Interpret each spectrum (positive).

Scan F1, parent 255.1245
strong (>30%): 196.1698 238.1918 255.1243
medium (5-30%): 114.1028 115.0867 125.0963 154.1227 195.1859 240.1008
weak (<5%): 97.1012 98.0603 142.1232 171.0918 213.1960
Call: Small ions: 171.0918 C11H11N2+, 154.1227 C9H16NO+, 125.0963 C8H13O+, 115.0867 C5H11N2O+, 114.1028 C5H12N3+, 98.0603 C5H8NO+. RT = 5.2 min

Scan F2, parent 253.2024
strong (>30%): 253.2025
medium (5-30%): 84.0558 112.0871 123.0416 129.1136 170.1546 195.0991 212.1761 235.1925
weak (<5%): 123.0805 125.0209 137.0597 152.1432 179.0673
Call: Ion formula probably C13H25N4O+. Estimated probability 0.81. RT = 5.2 min.
Assigned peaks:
- 84.0558 C3H6N3+
- 112.0871 C5H10N3+
- 123.0805 C8H11O+
- 129.1136 C5H13N4+
- 152.1432 C10H18N+
- 170.1546 C10H20NO+ loss of C3H5N3
- 212.1761 C11H22N3O+ loss of C2H3N
- 235.1925 C13H23N4+ loss of H2O
- 253.2025 C13H25N4O+ (precursor)

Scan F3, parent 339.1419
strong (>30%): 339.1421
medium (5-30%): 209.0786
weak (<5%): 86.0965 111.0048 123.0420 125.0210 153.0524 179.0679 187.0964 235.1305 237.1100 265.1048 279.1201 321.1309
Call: Neutral losses: C2H4O2 to 279.1201. Small ions: 86.0965 C5H12N+. RT = 5.2 min

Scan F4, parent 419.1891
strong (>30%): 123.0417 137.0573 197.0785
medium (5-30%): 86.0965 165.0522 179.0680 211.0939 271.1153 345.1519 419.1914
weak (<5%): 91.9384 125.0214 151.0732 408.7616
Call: Candidate ion formulas, none certain: C17H32NaO10+ (86% of fragment height). The first would be C17H32O10 as [M+Na]+. Assuming C17H32NaO10+: fragment formulas: 345.1519 C14H26NaO8+, 271.1153 C11H20NaO6+, 211.0939 C9H16NaO4+, 197.0785 C8H14NaO4+, 179.0680 C8H12NaO3+, 165.0522 C7H10NaO3+, 151.0732 C7H12NaO2+, 137.0573 C6H10NaO2+, 125.0214 C4H6NaO3+, 123.0417 C5H8NaO2+. RT = 5.3 min

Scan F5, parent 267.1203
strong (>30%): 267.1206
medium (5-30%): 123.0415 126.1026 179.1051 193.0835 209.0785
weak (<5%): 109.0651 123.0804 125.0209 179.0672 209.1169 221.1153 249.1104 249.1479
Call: Ion formula probably C12H20NaO5+. Estimated probability 0.72. RT = 5.3 min.
Assigned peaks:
- 109.0651 C7H9O+
- 123.0415 C5H8NaO2+
- 123.0804 C8H11O+
- 125.0209 C4H6NaO3+
- 179.0672 C8H12NaO3+ loss of C4H8O2
- 179.1051 C9H16NaO2+ loss of C3H4O3
- 193.0835 C9H14NaO3+ loss of C3H6O2
- 209.0785 C9H14NaO4+ loss of C3H6O
- 209.1169 C12H17O3+ loss of H3NaO2
- 221.1153 C11H18NaO3+ loss of CH2O2
- 249.1104 C12H18NaO4+ loss of H2O
- 267.1206 C12H20NaO5+ (precursor)

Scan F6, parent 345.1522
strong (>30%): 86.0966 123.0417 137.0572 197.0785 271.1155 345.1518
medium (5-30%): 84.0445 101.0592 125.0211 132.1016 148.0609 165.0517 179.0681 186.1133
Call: Small ions: 148.0609 C5H10NO4+, 132.1016 C6H14NO2+, 86.0966 C5H12N+, 84.0445 C4H6NO+. Possible markers: 86.0966 (leucine or isoleucine immonium). RT = 5.3 min

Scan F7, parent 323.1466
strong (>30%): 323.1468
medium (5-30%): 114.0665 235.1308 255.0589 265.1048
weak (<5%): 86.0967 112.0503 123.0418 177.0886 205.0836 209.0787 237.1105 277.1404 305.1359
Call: Candidate ion formulas, none certain: C13H19N6O4+ (77% of fragment height). The first would be C13H18N6O4 as [M+H]+. Assuming C13H19N6O4+: main product ions: 305.1359 C13H17N6O3+, 277.1404 C12H17N6O2+, 265.1048 C10H13N6O3+, 237.1105 C9H13N6O2+, 235.1308 C10H15N6O+, 209.0787 C7H9N6O2+, 205.0836 C8H9N6O+, 177.0886 C7H9N6+, 114.0665 C4H8N3O+, 112.0503 C4H6N3O+, 86.0967 C5H12N+. Neutral losses: H2O to 305.1359, CH2O2 to 277.1404, C6H10O4 to 177.0886. RT = 5.3 min

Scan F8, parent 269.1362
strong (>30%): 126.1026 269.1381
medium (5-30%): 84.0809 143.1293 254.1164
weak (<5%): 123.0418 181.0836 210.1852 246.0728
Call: Composition C12H22NaO5+; not identified further. This scan alone may not settle the call. RT = 5.3 min

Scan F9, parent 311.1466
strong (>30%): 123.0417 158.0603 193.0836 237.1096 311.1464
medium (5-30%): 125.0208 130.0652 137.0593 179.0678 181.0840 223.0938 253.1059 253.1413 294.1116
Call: Likely formula C14H24O6 ([M+Na]+, ion C14H24NaO6+). Estimated probability 0.89. RT = 5.3 min.
Assigned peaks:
- 123.0417 C5H8NaO2+
- 125.0208 C4H6NaO3+
- 137.0593 C8H9O2+
- 179.0678 C8H12NaO3+
- 181.0840 C8H14NaO3+
- 193.0836 C9H14NaO3+
- 223.0938 C10H16NaO4+ loss of C4H8O2
- 237.1096 C11H18NaO4+ loss of C3H6O2
- 253.1413 C12H22NaO4+ loss of C2H2O2
- 311.1464 C14H24NaO6+ (precursor)

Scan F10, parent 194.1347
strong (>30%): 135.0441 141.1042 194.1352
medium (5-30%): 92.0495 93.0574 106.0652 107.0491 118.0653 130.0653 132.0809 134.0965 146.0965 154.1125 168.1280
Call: Unknown. RT = 5.4 min

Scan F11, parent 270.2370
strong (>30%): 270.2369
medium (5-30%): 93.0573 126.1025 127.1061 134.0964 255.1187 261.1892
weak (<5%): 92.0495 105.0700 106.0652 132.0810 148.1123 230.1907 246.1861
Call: No annotation. RT = 5.4 min

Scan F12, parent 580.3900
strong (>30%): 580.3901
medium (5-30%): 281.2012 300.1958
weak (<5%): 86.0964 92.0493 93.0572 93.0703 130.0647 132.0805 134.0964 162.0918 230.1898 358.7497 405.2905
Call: Small ions: 134.0964 C9H12N+, 132.0805 C9H10N+, 93.0703 C7H9+, 92.0493 C6H6N+, 86.0964 C5H12N+. RT = 5.4 min

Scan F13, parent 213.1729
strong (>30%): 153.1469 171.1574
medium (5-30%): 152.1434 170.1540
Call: Small ions: 170.1540 C10H20NO+, 152.1434 C10H18N+. RT = 5.5 min

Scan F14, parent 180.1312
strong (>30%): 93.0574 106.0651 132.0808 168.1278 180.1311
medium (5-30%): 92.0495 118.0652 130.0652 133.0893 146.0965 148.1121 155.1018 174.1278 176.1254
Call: Unknown. RT = 5.5 min

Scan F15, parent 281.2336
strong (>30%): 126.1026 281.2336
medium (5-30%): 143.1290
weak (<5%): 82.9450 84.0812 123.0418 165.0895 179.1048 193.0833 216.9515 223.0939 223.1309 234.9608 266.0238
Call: Candidate ion formulas, none certain: C15H29N4O+ (40% of fragment height). Small ions: 143.1290 C6H15N4+, 126.1026 C6H12N3+. RT = 5.6 min

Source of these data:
Species named by the depositors: Coral
Acquired on: Q Exactive
Title: Coral Organelles
